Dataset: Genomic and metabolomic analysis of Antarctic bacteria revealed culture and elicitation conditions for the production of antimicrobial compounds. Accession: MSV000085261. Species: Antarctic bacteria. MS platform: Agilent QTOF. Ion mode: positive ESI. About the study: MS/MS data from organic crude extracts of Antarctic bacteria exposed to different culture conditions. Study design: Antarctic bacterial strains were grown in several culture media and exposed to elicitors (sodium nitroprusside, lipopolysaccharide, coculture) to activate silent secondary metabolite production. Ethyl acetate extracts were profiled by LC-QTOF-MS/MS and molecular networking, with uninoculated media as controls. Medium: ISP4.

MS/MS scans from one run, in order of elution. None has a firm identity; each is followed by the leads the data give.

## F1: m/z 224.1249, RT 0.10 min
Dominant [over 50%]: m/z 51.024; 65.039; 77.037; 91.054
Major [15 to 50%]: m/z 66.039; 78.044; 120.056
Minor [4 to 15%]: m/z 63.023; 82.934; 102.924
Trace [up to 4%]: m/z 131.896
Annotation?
Ion formula probably C12H18NO3+. A better scan would help confirm this.
Peaks: 51.024: C4H3+; 63.023: C5H3+; 65.039: C5H5+; 77.037: C6H5+; 91.054: C7H7+

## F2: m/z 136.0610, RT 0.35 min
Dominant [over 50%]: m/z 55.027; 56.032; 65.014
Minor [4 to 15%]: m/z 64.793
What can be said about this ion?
The ion is C5H6N5+. Much of the strong signal is not assigned to this ion.

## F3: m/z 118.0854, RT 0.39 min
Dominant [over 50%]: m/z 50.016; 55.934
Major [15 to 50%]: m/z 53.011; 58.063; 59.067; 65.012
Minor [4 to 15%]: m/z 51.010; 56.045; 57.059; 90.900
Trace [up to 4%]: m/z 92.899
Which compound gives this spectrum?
The ion is C5H12NO2+. A better scan would help confirm this. Much of the strong signal is not assigned to this ion.

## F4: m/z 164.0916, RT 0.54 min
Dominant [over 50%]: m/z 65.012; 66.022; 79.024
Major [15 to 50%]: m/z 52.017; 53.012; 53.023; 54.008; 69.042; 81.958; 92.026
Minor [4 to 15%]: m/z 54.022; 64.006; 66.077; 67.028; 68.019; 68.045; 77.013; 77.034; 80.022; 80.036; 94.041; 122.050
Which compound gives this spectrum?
[M+H]+ of C7H9N5, probably 6-dimethylaminopurine, CN(C)c1ncnc2nc[nH]c12.
Structure candidates for C7H9N5 [M+H]+, most likely first: 6-dimethylaminopurine, CN(C)c1ncnc2nc[nH]c12 (0.84); other (0.16)
Peaks: 52.017: C3H2N+; 53.012: C2HN2+; 65.012: C3HN2+; 77.013: C4HN2+; 94.041: C4H4N3+

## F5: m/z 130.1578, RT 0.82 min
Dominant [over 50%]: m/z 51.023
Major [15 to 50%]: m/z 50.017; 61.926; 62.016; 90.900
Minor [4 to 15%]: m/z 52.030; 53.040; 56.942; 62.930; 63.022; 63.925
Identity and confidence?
The ion is C8H20N+. A better scan would help confirm this.

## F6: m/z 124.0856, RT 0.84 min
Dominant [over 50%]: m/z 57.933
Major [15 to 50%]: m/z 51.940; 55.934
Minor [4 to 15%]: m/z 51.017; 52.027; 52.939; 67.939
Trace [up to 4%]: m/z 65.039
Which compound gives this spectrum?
Reads as inorganic or metal-containing ion.

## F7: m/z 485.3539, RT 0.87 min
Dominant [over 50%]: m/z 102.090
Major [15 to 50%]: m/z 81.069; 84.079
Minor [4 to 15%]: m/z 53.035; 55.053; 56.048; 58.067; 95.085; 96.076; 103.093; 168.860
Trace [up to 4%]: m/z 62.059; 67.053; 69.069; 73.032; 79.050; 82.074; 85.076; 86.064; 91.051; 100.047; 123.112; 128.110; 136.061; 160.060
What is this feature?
Ion formula probably C26H49N2O6+. A better scan would help confirm this.
Peaks: 55.053: C4H7+; 56.048: C3H6N+; 81.069: C6H9+; 95.085: C7H11+; 102.090: C5H12NO+

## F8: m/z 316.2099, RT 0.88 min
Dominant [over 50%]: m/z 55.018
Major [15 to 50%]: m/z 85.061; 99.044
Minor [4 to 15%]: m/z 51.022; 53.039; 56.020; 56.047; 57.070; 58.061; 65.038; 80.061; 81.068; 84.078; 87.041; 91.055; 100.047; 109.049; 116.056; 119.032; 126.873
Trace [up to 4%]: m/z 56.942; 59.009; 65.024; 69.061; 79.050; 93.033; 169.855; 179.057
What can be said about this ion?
Ion formula probably C16H30NO5+.
Peaks: 51.022: C4H3+; 53.039: C4H5+; 55.018: C3H3O+; 57.070: C4H9+; 65.038: C5H5+; 81.068: C6H9+; 91.055: C7H7+; 99.044: C5H7O2+; 109.049: C3H9O4+; 119.032: C4H7O4+

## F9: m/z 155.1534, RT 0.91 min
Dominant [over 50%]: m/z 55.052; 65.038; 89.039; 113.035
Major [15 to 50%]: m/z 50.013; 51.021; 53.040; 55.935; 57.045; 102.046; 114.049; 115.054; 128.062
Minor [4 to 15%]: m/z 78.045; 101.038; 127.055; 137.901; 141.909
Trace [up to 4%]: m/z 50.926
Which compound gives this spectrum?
The ion is C9H19N2+. A better scan would help confirm this. Much of the strong signal is not assigned to this ion.

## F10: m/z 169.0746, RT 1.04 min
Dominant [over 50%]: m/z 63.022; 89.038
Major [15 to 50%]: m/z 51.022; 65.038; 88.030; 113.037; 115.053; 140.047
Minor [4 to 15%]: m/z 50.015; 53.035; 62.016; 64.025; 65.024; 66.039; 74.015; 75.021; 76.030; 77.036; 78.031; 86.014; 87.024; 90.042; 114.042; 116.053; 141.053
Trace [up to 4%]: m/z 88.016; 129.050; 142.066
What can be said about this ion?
Tentatively Norharman, c1ccc2c(c1)[nH]c1cnccc12 (C11H8N2, [M+H]+).
Structure candidates for C11H8N2 [M+H]+, most likely first: Norharman, c1ccc2c(c1)[nH]c1cnccc12 (0.53); C1=Cc2c[nH]c3cccc(c23)C=N1 (0.04); other (0.43)
Peaks: 51.022: C4H3+; 63.022: C5H3+; 65.038: C5H5+; 89.038: C7H5+; 113.037: C9H5+; 115.053: C9H7+

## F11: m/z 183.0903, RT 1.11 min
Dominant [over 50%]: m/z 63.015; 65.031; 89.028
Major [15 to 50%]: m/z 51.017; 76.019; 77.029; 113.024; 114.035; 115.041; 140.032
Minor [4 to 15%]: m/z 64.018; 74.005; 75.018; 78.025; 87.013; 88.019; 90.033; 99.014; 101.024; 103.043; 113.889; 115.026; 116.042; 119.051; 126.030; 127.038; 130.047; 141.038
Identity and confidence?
Ion formula probably C12H11N2+. A better scan would help confirm this. Much of the strong signal is not assigned to this ion.

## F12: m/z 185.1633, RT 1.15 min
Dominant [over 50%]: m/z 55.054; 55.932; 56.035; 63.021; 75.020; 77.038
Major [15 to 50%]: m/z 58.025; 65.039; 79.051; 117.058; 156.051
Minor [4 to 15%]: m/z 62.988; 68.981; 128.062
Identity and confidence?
Ion formula probably C10H21N2O+. A better scan would help confirm this.
Peaks: 55.054: C4H7+; 63.021: C5H3+; 65.039: C5H5+; 77.038: C6H5+

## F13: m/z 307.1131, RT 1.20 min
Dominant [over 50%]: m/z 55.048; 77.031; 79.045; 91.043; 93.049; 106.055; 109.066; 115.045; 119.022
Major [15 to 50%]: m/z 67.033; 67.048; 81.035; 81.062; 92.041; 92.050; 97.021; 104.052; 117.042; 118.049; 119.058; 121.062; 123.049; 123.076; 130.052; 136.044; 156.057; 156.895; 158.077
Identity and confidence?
Low-mass fragments fit 118.049 C4H8NO3+, 109.066 C7H9O+, 92.050 C6H6N+.

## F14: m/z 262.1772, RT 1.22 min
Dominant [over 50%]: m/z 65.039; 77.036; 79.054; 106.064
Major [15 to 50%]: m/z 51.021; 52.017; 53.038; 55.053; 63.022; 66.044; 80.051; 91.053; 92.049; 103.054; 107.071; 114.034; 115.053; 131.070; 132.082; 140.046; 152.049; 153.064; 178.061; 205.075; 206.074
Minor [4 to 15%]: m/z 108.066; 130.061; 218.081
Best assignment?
Ion formula probably C16H24NO2+. A better scan would help confirm this.

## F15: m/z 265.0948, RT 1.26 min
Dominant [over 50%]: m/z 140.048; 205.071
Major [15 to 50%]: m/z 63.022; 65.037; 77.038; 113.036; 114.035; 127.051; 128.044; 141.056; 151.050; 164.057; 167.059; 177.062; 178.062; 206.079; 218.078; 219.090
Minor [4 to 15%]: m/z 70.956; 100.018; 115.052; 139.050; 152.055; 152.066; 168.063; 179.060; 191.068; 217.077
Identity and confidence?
The ion is C16H13N2O2+. A better scan would help confirm this. Much of the strong signal is not assigned to this ion.

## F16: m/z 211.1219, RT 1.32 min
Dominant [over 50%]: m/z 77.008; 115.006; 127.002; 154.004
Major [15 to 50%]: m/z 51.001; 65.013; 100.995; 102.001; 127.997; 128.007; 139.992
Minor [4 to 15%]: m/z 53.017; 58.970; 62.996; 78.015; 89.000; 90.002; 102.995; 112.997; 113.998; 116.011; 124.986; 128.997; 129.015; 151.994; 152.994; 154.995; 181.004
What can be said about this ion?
The ion is C14H15N2+. A better scan would help confirm this. Much of the strong signal is not assigned to this ion.

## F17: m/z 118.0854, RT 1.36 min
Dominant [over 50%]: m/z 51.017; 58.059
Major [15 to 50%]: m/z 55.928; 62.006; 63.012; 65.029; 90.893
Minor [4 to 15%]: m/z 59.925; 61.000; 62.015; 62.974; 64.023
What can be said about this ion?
The ion is C5H12NO2+. A better scan would help confirm this. Much of the strong signal is not assigned to this ion.

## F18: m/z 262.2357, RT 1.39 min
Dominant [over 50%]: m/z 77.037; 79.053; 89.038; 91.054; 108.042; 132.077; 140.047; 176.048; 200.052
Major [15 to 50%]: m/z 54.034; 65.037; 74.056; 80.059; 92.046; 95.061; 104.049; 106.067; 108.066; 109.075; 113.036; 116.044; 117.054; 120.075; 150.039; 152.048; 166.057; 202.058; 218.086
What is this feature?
Ion formula probably C14H32NO3+. A better scan would help confirm this.

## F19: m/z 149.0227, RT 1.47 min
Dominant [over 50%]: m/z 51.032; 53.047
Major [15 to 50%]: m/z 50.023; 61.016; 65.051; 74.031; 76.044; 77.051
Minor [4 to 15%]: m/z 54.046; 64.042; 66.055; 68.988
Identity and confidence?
Ion formula probably C8H5O3+. A better scan would help confirm this. Much of the strong signal is not assigned to this ion.
